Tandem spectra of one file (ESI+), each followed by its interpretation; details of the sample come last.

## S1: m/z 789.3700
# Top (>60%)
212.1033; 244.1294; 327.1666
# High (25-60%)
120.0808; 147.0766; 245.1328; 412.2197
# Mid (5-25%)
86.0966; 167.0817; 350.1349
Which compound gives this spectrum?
Fragments with one fitting formula: 167.0817 C8H11N2O2+, 147.0766 C5H11N2O3+, 120.0808 C8H10N+, 86.0966 C5H12N+. Commonly read as 120.0808 (phenylalanine immonium), 86.0966 (leucine or isoleucine immonium), though other structures fit. No confident formula. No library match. It comes off at 2.4 min.

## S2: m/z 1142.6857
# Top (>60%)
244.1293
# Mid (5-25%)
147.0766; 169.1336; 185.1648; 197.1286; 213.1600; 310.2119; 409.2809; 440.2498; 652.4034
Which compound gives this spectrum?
Fragments with one fitting formula: 169.1336 C9H17N2O+, 147.0766 C5H11N2O3+. No confident formula. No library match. It comes off at 2.2 min.

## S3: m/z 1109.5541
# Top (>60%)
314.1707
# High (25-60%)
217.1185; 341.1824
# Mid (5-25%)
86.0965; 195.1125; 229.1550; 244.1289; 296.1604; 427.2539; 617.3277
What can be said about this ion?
Fragments with one fitting formula: 86.0965 C5H12N+. No confident formula. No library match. It comes off at 2.3 min.

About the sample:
Species: Bacillus cereus
Instrument: Q Exactive
Preparation in this study: Solid LB culture, 48 h; LC-MS/MS on a Q Exactive.
Time: 48 h
Medium: LB agar
Strain: AH187
Genotype: wild type
Dataset: Baccereus
Accession: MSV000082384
